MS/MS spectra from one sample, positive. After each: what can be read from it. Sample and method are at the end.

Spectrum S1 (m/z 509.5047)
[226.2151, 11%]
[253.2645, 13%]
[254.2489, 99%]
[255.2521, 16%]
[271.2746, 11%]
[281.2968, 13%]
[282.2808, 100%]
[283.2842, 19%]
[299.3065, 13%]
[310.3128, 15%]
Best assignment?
Tentatively N-[2-(tetradecanoylamino)ethyl]hexadecanamide, CCCCCCCCCCCCCCCC(=O)NCCNC(=O)CCCCCCCCCCCCC or a related isomer (C32H64N2O2, [M+H]+). Class: Fatty Acyls. RT = 641 s.
Ranked candidates for C32H64N2O2 [M+H]+: N-[2-(tetradecanoylamino)ethyl]hexadecanamide, CCCCCCCCCCCCCCCC(=O)NCCNC(=O)CCCCCCCCCCCCC 0.50; something else 0.50
Fragment ions: m/z 253.2645 C16H33N2+; m/z 254.2489 C16H32NO+; m/z 271.2746 C16H35N2O+; m/z 281.2968 C18H37N2+; m/z 282.2808 C18H36NO+; m/z 299.3065 C18H39N2O+; m/z 310.3128 C20H40NO+

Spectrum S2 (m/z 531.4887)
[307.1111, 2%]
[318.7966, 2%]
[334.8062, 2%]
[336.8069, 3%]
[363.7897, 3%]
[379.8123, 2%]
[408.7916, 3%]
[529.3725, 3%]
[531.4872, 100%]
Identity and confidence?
The ion is C32H64N2NaO2+. This ion alone may not settle the call. RT = 641 s

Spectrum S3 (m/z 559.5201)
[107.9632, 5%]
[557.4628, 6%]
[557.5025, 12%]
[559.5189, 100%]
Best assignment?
Reads as inorganic or metal-containing ion. A better scan would help confirm this. RT = 672 s

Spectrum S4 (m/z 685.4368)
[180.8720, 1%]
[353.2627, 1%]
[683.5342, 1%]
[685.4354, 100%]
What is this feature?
The ion is C42H63NaO4P+. This ion alone may not settle the call. RT = 675 s

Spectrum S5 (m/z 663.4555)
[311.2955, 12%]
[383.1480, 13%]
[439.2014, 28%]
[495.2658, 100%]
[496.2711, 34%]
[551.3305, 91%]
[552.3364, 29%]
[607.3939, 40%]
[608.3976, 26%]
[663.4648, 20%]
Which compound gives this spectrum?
Tentative composition C42H64O4P+. This ion alone may not settle the call. RT = 676 s

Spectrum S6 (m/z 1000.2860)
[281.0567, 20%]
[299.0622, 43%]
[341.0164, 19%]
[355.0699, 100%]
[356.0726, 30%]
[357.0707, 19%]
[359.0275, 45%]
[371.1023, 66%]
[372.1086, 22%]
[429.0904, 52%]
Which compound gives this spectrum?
Reads as siloxane background ion. RT = 687 s

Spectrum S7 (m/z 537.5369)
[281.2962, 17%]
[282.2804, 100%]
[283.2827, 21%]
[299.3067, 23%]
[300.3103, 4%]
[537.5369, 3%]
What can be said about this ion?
Tentatively N-[2-(hexadecanoylamino)ethyl]hexadecanamide, CCCCCCCCCCCCCCCC(=O)NCCNC(=O)CCCCCCCCCCCCCCC or a related isomer (C34H68N2O2, [M+H]+). RT = 690 s.
Ranked candidates for C34H68N2O2 [M+H]+: N-[2-(hexadecanoylamino)ethyl]hexadecanamide, CCCCCCCCCCCCCCCC(=O)NCCNC(=O)CCCCCCCCCCCCCCC 0.68; something else 0.32
Fragment ions: m/z 281.2962 C18H37N2+; m/z 282.2804 C18H36NO+; m/z 299.3067 C18H39N2O+; m/z 537.5369 precursor

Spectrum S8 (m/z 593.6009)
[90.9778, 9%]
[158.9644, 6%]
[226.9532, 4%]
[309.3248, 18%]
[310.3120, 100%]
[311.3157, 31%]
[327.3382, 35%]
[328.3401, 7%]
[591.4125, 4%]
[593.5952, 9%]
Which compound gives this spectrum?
Tentative composition C38H77N2O2+. This spectrum alone may not be enough to confirm it. RT = 717 s.
Ranked candidates for C38H76N2O2 [M+H]+: CCCCCCCCCCCCCCCCCC(=O)NCCNC(=O)CCCCCCCCCCCCCCCCC 0.39; something else 0.61
Fragment ions: m/z 310.3120 C20H40NO+; m/z 327.3382 C20H43N2O+; m/z 593.5952 precursor

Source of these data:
Organism: Acinonyx jubatus
Mass spectrometer: maXis
This injection: treatment: pre-transition diet; health: healthy; material: feces
Study: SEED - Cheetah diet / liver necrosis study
